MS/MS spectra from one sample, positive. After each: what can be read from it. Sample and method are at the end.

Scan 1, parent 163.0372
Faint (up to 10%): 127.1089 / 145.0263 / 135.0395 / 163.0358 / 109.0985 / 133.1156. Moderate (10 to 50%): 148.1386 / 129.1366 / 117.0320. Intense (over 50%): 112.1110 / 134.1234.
Mass differences fit CH2O2 to 117.0320. No confident formula. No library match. RT 2.3 min.

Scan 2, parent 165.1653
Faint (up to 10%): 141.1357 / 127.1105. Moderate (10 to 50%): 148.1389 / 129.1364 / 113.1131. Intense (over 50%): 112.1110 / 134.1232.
Mass differences fit NH3 to 148.1389, CH5N to 134.1232. No confident formula. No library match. RT 2.3 min.

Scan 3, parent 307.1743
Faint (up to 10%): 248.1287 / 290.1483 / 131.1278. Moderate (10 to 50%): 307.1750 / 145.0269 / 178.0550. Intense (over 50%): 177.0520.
[M+H]+ of C15H22N4O3, probably Feruloyl agmatine, COc1cc(C=CC(=O)NCCCCNC(=N)N)ccc1O. Class: Cinnamic acids and derivatives. Confidence 0.76. RT 2.3 min.
Ranked candidates for C15H22N4O3 [M+H]+: 0.76 Feruloyl agmatine, COc1cc(C=CC(=O)NCCCCNC(=N)N)ccc1O; 0.24 something else
Annotated peaks: 307.1750: C15H23N4O3+ (precursor); 290.1483: C15H20N3O3+ (NH3 lost); 145.0269: C9H5O2+; 131.1278: C5H15N4+ (piece *NCCCCNC(=N)N)

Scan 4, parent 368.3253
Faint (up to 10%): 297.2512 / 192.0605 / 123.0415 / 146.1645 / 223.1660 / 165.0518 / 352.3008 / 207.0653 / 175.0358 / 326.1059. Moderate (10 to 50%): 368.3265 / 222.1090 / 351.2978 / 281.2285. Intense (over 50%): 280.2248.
Mass differences fit NH3 to 351.2978. Ranked ion formulas (unconfirmed): C21H42N3O2+ (score 0.83, explains 58%). The first would be C21H41N3O2 as [M+H]+. Under C21H42N3O2+: peaks explained: 351.2978 C21H39N2O2+, 297.2512 C17H33N2O2+, 280.2248 C17H30NO2+, 146.1645 C7H20N3+. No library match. RT 3.2 min.

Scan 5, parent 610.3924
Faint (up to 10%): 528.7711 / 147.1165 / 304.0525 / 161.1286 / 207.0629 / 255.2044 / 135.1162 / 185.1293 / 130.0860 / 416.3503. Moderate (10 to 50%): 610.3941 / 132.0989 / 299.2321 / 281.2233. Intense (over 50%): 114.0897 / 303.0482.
Low-mass fragments fit 147.1165 C11H15+, 135.1162 C10H15+. No confident formula. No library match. RT 3.2 min.

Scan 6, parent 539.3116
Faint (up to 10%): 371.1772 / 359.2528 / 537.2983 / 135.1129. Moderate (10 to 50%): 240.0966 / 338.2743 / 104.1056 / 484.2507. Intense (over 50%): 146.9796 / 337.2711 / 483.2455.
Mass differences fit C4H8 to 483.2455. Low-mass fragments fit 104.1056 C5H14NO+. No confident formula. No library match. RT 5.5 min.

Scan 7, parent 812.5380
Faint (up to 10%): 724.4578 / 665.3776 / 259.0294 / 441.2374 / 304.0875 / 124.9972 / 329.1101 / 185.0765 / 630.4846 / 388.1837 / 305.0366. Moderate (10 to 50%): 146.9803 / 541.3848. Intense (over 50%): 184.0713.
Best ion formula, uncertain: C44H79NO10P+. Class: Glycerophospholipids. Confidence 0.52. RT 6.8 min.
Annotated peaks: 388.1837: C18H31NO6P+; 329.1101: C15H22O6P+; 184.0713: C5H15NO4P+

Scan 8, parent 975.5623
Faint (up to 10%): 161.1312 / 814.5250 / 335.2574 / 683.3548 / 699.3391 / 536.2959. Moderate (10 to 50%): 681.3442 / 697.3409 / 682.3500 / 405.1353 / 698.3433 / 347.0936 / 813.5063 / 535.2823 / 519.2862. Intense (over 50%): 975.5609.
Mass differences fit C6H10O5 to 813.5063. Low-mass fragments fit 161.1312 C12H17+. No confident formula. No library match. RT 7.1 min.

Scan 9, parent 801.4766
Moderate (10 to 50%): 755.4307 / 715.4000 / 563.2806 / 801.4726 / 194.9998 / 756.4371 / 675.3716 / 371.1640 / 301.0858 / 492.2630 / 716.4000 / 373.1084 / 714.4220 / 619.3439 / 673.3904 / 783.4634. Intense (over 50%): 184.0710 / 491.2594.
Mass differences fit H2O to 783.4634, C2H6O to 755.4307. No confident formula. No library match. RT 7.3 min.

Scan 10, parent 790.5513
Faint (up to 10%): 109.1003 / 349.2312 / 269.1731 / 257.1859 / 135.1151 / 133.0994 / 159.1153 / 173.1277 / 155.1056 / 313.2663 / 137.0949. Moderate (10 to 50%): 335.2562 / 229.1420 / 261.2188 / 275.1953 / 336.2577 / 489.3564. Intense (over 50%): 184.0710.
Low-mass fragments fit 159.1153 C12H15+, 155.1056 C9H15O2+, 135.1151 C10H15+, 133.0994 C10H13+, 109.1003 C8H13+. No confident formula. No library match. RT 7.7 min.

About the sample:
Organism or sample type: Solanum lycopersicum
Mass spectrometer: maXis
Material: petiole
Method: maXis QTOF, C18, positive mode
Dataset: 3D Nightshade MaXis
MassIVE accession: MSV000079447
